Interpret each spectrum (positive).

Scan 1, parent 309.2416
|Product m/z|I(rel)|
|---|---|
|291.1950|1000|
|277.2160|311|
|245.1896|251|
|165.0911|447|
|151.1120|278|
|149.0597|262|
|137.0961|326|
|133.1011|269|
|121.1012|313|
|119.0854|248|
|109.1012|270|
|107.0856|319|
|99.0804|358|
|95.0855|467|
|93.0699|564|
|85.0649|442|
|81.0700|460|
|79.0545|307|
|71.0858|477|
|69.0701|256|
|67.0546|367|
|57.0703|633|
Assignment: Ion C19H33O3+, likely [M+H]+ of C19H32O3; structure open. Likely class: Fatty Acyls. Eluted at 261 s.
Fragment ions: 277.2160 = C18H29O2+ | 245.1896 = C17H25O+ | 165.0911 = C10H13O2+ | 151.1120 = C10H15O+ | 149.0597 = C9H9O2+ | 137.0961 = C9H13O+ | 133.1011 = C10H13+ | 121.1012 = C9H13+ | 119.0854 = C9H11+ | 109.1012 = C8H13+ | 107.0856 = C8H11+ | 99.0804 = C6H11O+ | 95.0855 = C7H11+ | 93.0699 = C7H9+ | 85.0649 = C5H9O+ | 81.0700 = C6H9+ | 79.0545 = C6H7+ | 71.0858 = C5H11+ | 69.0701 = C5H9+ | 67.0546 = C5H7+ | 57.0703 = C4H9+

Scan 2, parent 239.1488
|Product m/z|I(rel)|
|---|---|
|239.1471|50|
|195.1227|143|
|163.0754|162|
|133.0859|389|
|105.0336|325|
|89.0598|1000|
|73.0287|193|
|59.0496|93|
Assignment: [M+H]+ of C10H22O6; probably pentaethylene glycol, OCCOCCOCCOCCOCCO or a near isomer. Likely class: Organooxygen compounds. Eluted at 264 s.
Fragment ions: 239.1471 = C10H23O6+ precursor | 195.1227 = C8H19O5+ | 133.0859 = C6H13O3+ | 105.0336 = C7H5O+ | 89.0598 = C4H9O2+ | 73.0287 = C3H5O2+ | 59.0496 = C3H7O+
Possible structures for C10H22O6 [M+H]+ (probability): pentaethylene glycol, OCCOCCOCCOCCOCCO (0.33) | other (0.67)

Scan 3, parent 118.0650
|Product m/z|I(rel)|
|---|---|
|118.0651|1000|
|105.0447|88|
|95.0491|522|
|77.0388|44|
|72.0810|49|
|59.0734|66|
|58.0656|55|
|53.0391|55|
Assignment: Ion formula probably C8H8N+. Eluted at 264 s.

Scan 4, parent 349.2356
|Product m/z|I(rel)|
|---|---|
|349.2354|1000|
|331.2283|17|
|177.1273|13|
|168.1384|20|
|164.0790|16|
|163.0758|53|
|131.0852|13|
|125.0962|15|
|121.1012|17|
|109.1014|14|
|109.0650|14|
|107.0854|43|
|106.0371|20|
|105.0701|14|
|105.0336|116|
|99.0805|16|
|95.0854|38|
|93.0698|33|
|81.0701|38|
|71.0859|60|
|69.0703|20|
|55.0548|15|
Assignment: Composition C21H33O4+; not identified further. A better scan would help confirm this. Eluted at 260 s.
Fragment ions: 349.2354 = C21H33O4+ precursor | 177.1273 = C12H17O+ | 163.0758 = C10H11O2+ | 131.0852 = C10H11+ | 125.0962 = C8H13O+ | 121.1012 = C9H13+ | 109.1014 = C8H13+ | 109.0650 = C7H9O+ | 107.0854 = C8H11+ | 105.0701 = C8H9+ | 105.0336 = C7H5O+ | 99.0805 = C6H11O+ | 95.0854 = C7H11+ | 93.0698 = C7H9+ | 81.0701 = C6H9+ | 71.0859 = C5H11+ | 69.0703 = C5H9+ | 55.0548 = C4H7+

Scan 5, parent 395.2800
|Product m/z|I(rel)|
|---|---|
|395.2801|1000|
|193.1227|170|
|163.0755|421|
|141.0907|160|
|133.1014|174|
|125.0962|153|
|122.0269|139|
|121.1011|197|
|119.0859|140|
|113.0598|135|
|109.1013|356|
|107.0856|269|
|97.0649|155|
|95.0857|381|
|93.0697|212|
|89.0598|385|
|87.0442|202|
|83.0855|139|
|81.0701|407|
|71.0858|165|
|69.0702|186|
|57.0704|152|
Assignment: Ion formula probably C23H39O5+. A better scan would help confirm this. Eluted at 262 s.
Fragment ions: 395.2801 = C23H39O5+ precursor | 193.1227 = C12H17O2+ | 163.0755 = C10H11O2+ | 141.0907 = C8H13O2+ | 133.1014 = C10H13+ | 125.0962 = C8H13O+ | 121.1011 = C9H13+ | 119.0859 = C9H11+ | 113.0598 = C6H9O2+ | 109.1013 = C8H13+ | 107.0856 = C8H11+ | 97.0649 = C6H9O+ | 95.0857 = C7H11+ | 93.0697 = C7H9+ | 87.0442 = C4H7O2+ | 83.0855 = C6H11+ | 81.0701 = C6H9+ | 71.0858 = C5H11+ | 69.0702 = C5H9+ | 57.0704 = C4H9+

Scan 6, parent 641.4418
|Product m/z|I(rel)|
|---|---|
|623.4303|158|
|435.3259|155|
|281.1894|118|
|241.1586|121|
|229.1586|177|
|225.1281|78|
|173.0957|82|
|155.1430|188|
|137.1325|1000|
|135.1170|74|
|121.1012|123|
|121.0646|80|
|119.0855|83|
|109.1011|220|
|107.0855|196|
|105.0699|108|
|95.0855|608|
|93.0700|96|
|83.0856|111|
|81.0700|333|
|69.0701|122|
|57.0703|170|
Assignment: Ion formula probably C39H61O7+. A better scan would help confirm this. Eluted at 264 s.
Fragment ions: 623.4303 = C39H59O6+ | 435.3259 = C30H43O2+ | 281.1894 = C20H25O+ | 241.1586 = C17H21O+ | 229.1586 = C16H21O+ | 225.1281 = C16H17O+ | 173.0957 = C12H13O+ | 155.1430 = C10H19O+ | 137.1325 = C10H17+ | 135.1170 = C10H15+ | 121.1012 = C9H13+ | 121.0646 = C8H9O+ | 119.0855 = C9H11+ | 109.1011 = C8H13+ | 107.0855 = C8H11+ | 105.0699 = C8H9+ | 95.0855 = C7H11+ | 93.0700 = C7H9+ | 83.0856 = C6H11+ | 81.0700 = C6H9+ | 69.0701 = C5H9+ | 57.0703 = C4H9+

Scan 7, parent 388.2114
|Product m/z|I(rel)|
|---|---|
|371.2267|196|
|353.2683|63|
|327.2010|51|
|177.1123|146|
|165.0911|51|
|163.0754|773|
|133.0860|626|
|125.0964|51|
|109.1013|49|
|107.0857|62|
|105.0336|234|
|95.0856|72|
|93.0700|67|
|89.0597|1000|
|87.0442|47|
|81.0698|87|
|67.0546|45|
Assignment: Ion formula probably C22H30NO5+. Eluted at 266 s.
Fragment ions: 165.0911 = C10H13O2+ | 163.0754 = C10H11O2+ | 125.0964 = C8H13O+ | 109.1013 = C8H13+ | 107.0857 = C8H11+ | 105.0336 = C7H5O+ | 95.0856 = C7H11+ | 93.0700 = C7H9+ | 87.0442 = C4H7O2+ | 81.0698 = C6H9+ | 67.0546 = C5H7+

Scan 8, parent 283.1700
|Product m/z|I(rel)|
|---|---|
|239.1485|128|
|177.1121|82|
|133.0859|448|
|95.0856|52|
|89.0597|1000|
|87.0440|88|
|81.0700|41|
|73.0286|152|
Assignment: By mass alone: 133.0859 C6H13O3+, 95.0856 C7H11+, 89.0597 C4H9O2+, 87.0440 C4H7O2+, 73.0286 C3H5O2+. Formula: undetermined. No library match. Eluted at 261 s.

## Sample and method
Source given for the study: environmental samples
Instrument: Q Exactive
Preparation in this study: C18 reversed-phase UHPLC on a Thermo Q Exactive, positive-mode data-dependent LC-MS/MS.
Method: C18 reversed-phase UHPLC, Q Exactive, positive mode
Title: EMP 500 Metabolomics
Keywords: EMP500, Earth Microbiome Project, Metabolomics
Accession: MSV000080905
